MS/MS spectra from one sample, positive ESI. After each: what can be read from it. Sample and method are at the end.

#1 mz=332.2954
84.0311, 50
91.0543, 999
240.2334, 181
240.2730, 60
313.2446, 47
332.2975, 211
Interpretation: The ion is C22H38NO+. A better scan would help confirm this. Confidence 0.98. Elutes at 514 s.

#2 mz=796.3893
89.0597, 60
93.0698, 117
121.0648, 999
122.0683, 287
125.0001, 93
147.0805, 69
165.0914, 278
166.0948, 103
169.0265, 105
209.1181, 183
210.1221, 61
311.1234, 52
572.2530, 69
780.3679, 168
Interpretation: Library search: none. Formula: undetermined. By mass alone: 165.0914 C10H13O2+, 121.0648 C8H9O+, 93.0698 C7H9+, 89.0597 C4H9O2+. Elutes at 485 s.

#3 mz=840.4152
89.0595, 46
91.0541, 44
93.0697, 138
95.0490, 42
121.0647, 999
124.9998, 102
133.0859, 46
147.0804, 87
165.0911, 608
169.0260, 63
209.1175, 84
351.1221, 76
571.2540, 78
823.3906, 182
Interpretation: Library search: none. Formula: undetermined. By mass alone: 165.0911 C10H13O2+, 121.0647 C8H9O+, 93.0697 C7H9+. Elutes at 492 s.

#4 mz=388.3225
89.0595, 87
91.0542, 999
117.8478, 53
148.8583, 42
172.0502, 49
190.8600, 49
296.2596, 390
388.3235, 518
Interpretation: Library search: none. Formula: undetermined. By mass alone: 91.0542 C7H7+, 89.0595 C4H9O2+. Elutes at 468 s.

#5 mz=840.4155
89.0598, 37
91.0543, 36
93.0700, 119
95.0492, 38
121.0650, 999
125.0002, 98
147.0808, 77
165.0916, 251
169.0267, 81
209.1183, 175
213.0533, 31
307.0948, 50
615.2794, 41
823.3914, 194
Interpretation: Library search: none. Formula: undetermined. By mass alone: 165.0916 C10H13O2+, 121.0650 C8H9O+, 93.0700 C7H9+. Elutes at 486 s.

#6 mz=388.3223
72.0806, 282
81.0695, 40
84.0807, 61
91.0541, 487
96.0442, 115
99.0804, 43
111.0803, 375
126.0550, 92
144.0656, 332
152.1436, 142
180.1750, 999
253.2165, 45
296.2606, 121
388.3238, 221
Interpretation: Peaks explained: 180.1750 C12H22N+, 91.0541 C7H7+. Ion formula probably C25H42NO2+. Confidence 0.74. Elutes at 517 s.

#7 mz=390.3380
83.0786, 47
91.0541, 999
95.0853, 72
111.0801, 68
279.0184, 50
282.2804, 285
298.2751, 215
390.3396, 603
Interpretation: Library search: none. Ranked ion formulas (unconfirmed): C25H44NO2+ 0.79. If right, neutral C25H43NO2, [M+H]+. Assuming C25H44NO2+: peaks explained: 298.2751 C18H36NO2+, 111.0801 C7H11O+, 95.0853 C7H11+, 91.0541 C7H7+. Elutes at 500 s.

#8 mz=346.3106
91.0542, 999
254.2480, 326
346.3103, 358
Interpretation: Main product ions: 254.2480 C16H32NO+, 91.0542 C7H7+. Ion C23H40NO+, likely [M]+ of C23H40NO; structure open. Likely class: Benzene and substituted derivatives. Confidence 0.89. Elutes at 501 s.
Possible structures for C23H40NO [M]+ (probability): CC(=O)CCCCCCCCCCCC[N+](C)(C)Cc1ccccc1 0.06; CCCCCCCCCCCC(=O)CC[N+](C)(C)Cc1ccccc1 (in silico) 0.04; CCCCCCCCC(=O)CCCCC[N+](C)(C)Cc1ccccc1 (in silico) 0.03; something else 0.87

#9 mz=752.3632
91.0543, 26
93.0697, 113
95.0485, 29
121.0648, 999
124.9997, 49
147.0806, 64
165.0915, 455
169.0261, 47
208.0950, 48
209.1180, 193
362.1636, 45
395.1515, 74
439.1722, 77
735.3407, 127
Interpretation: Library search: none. Ranked ion formulas (unconfirmed): C39H55NNaO12+ 0.16. By mass alone: 165.0915 C10H13O2+, 121.0648 C8H9O+, 93.0697 C7H9+. Elutes at 492 s.

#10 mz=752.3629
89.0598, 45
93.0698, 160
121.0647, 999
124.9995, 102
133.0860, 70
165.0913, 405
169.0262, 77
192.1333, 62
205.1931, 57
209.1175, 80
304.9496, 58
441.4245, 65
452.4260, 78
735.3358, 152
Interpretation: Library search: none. Formula: undetermined. Losses from the precursor: NH3 to 735.3358. By mass alone: 165.0913 C10H13O2+, 133.0860 C6H13O3+, 121.0647 C8H9O+, 93.0698 C7H9+. Elutes at 473 s.

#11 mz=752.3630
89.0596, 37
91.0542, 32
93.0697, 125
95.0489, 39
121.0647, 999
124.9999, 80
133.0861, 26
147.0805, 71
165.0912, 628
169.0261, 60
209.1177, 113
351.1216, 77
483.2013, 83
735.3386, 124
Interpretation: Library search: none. Formula: undetermined. By mass alone: 165.0912 C10H13O2+, 121.0647 C8H9O+, 93.0697 C7H9+. Elutes at 488 s.

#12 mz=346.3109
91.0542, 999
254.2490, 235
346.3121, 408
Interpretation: Ion C23H40NO+, likely [M]+ of C23H40NO; structure open. Confidence 0.89. Elutes at 466 s.
Possible structures for C23H40NO [M]+ (probability): CC(=O)CCCCCCCCCCCC[N+](C)(C)Cc1ccccc1 0.06; CCCCCCCCCCCC(=O)CC[N+](C)(C)Cc1ccccc1 (in silico) 0.04; CCCCCCCCC(=O)CCCCC[N+](C)(C)Cc1ccccc1 (in silico) 0.03; something else 0.87

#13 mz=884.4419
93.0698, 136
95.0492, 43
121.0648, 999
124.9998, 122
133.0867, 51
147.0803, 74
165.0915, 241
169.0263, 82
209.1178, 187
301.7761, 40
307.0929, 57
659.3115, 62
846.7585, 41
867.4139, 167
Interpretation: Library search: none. Formula: undetermined. Losses from the precursor: NH3 to 867.4139. By mass alone: 165.0915 C10H13O2+, 121.0648 C8H9O+, 93.0698 C7H9+. Elutes at 487 s.

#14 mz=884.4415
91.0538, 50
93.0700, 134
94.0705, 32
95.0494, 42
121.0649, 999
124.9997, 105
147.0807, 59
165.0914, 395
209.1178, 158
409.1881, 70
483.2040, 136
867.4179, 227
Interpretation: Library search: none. Formula: undetermined. By mass alone: 165.0914 C10H13O2+, 121.0649 C8H9O+, 93.0700 C7H9+, 91.0538 C7H7+. Elutes at 502 s.

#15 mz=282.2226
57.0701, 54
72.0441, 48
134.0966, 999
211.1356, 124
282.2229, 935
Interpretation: Fragments: 134.0966 C9H12N+, 57.0701 C4H9+. Likely DBDPA, CC(C)(C)c1ccc(Nc2ccc(C(C)(C)C)cc2)cc1 (C20H27N, [M+H]+). Likely class: Benzene and substituted derivatives. Confidence 0.83. Elutes at 463 s.
Possible structures for C20H27N [M+H]+ (probability): DBDPA, CC(C)(C)c1ccc(Nc2ccc(C(C)(C)C)cc2)cc1 0.83; something else 0.17

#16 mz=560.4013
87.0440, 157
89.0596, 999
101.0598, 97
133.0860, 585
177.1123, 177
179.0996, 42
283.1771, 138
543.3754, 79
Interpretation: Fragment formulas: 543.3754 C26H55O11+, 177.1123 C8H17O4+, 133.0860 C6H13O3+, 101.0598 C5H9O2+, 89.0596 C4H9O2+, 87.0440 C4H7O2+. Ion C26H58NO11+, likely [M+NH4]+ of C26H54O11; structure open. Likely class: Organooxygen compounds. Confidence 0.76. Elutes at 492 s.
Possible structures for C26H54O11 [M+NH4]+ (probability): CC(CO)OCC(C)OCC(C)OCC(C)OCC(C)OCC(C)OCCOCCOCCOCCO (in silico) 0.12; CC(O)COC(C)COC(C)COC(C)COC(C)COC(C)COCCOCCOCCOCCO (in silico) 0.04; something else 0.84

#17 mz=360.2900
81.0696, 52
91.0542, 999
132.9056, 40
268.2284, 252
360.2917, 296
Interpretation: Peaks explained: 91.0542 C7H7+, 81.0696 C6H9+. Ion C23H38NO2+, likely [M]+ of C23H38NO2; structure open. Confidence 0.85. Elutes at 484 s.

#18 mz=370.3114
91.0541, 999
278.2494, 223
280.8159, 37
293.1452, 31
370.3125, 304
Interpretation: Ion formula probably C25H40NO+. Confidence 0.69. Elutes at 476 s.
Possible structures for C25H40NO [M]+ (probability): C[N+](C)(CCCCCCCCCCCCc1ccco1)Cc1ccccc1 (in silico) 0.10; something else 0.90

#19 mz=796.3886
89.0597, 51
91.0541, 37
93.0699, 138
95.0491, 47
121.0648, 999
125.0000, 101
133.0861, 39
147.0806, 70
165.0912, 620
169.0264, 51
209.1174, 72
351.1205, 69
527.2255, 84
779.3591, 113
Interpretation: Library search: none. Formula: undetermined. Losses from the precursor: NH3 to 779.3591. By mass alone: 165.0912 C10H13O2+, 121.0648 C8H9O+, 93.0699 C7H9+, 89.0597 C4H9O2+. Elutes at 491 s.

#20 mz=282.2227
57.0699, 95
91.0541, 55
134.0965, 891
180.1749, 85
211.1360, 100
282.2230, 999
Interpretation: Fragment formulas: 180.1749 C12H22N+, 134.0965 C9H12N+, 91.0541 C7H7+, 57.0699 C4H9+. Tentatively DBDPA, CC(C)(C)c1ccc(Nc2ccc(C(C)(C)C)cc2)cc1 (C20H27N, [M+H]+). Likely class: Benzene and substituted derivatives. Confidence 0.52. Elutes at 474 s.
Possible structures for C20H27N [M+H]+ (probability): DBDPA, CC(C)(C)c1ccc(Nc2ccc(C(C)(C)C)cc2)cc1 0.52; something else 0.48

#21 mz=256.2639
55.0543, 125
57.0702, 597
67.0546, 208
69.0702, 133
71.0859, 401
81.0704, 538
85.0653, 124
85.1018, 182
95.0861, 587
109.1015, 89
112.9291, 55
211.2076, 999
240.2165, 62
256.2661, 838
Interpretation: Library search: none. Formula: undetermined. By mass alone: 85.0653 C5H9O+, 71.0859 C5H11+, 69.0702 C5H9+, 57.0702 C4H9+, 55.0543 C4H7+. Elutes at 497 s.

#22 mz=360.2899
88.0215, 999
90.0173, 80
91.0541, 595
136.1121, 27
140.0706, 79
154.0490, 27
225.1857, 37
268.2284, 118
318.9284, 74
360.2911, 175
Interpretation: The ion is C23H38NO2+. A better scan would help confirm this. Some main peaks are unassigned, so the spectrum may be mixed. Elutes at 516 s.

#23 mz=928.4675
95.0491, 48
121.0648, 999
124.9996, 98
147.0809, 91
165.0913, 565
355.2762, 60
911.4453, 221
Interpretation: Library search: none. Formula: undetermined. By mass alone: 165.0913 C10H13O2+, 121.0648 C8H9O+. Elutes at 495 s.

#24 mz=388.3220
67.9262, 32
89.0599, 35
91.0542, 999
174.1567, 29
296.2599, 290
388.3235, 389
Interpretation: Ion C25H42NO2+, likely [M]+ of C25H42NO2; structure open. Confidence 0.86. Elutes at 479 s.

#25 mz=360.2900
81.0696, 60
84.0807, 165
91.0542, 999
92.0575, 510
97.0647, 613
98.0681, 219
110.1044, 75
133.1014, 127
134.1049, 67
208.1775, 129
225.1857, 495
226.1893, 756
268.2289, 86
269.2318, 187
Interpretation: The ion is C23H38NO2+. A better scan would help confirm this. Confidence 0.97. Elutes at 472 s.
Possible structures for C23H38NO2 [M]+ (probability): benzyl-dimethyl-(11-prop-2-enoyloxyundecyl)azanium, C=CC(=O)OCCCCCCCCCCC[N+](C)(C)Cc1ccccc1 0.30; something else 0.70

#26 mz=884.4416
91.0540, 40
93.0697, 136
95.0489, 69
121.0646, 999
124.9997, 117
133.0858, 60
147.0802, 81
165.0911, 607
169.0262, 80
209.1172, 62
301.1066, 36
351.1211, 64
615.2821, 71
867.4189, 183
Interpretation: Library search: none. Formula: undetermined. By mass alone: 165.0911 C10H13O2+, 133.0858 C6H13O3+, 121.0646 C8H9O+, 95.0489 C6H7O+, 93.0697 C7H9+. Elutes at 494 s.

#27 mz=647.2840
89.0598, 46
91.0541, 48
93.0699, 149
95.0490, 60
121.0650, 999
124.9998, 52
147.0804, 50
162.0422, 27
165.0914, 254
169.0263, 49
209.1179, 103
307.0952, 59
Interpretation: Peaks explained: 307.0952 C12H20O7P+, 209.1179 C12H17O3+, 165.0914 C10H13O2+, 121.0650 C8H9O+, 95.0490 C6H7O+, 93.0699 C7H9+. Ion formula probably C30H48O13P+. Confidence 0.50. Elutes at 478 s.
Possible structures for C30H47O13P [M+H]+ (probability): O=P(O)(OCCOCCOCCOCCOCCOc1ccccc1)OCCOCCOCCOCCOc1ccccc1 (in silico) 0.14; something else 0.86

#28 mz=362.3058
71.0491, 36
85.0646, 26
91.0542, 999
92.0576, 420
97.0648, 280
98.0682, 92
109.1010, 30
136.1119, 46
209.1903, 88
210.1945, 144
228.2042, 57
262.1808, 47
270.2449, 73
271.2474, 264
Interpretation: Peaks explained: 97.0648 C6H9O+, 91.0542 C7H7+. Ion formula probably C23H40NO2+. Confidence 0.88. Elutes at 478 s.

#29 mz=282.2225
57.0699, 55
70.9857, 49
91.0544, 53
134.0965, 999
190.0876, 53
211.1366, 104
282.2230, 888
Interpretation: Main product ions: 134.0965 C9H12N+, 91.0544 C7H7+, 57.0699 C4H9+. Tentatively N-phenyl-4-(2,4,4-trimethylpentan-2-yl)aniline, CC(C)(C)CC(C)(C)c1ccc(Nc2ccccc2)cc1 (C20H27N, [M+H]+). Confidence 0.55. Elutes at 489 s.
Possible structures for C20H27N [M+H]+ (probability): N-phenyl-4-(2,4,4-trimethylpentan-2-yl)aniline, CC(C)(C)CC(C)(C)c1ccc(Nc2ccccc2)cc1 0.55; DBDPA, CC(C)(C)c1ccc(Nc2ccc(C(C)(C)C)cc2)cc1 0.10; 4-(2-methylheptan-2-yl)-N-phenylaniline, CCCCCC(C)(C)c1ccc(Nc2ccccc2)cc1 0.06; something else 0.29

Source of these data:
Species: Escherichia coli
Mass spectrometer: Orbitrap ID-X
Method: Orbitrap ID-X LC-MS/MS
Genotype: empty vector control
Extract: butanol
Dataset: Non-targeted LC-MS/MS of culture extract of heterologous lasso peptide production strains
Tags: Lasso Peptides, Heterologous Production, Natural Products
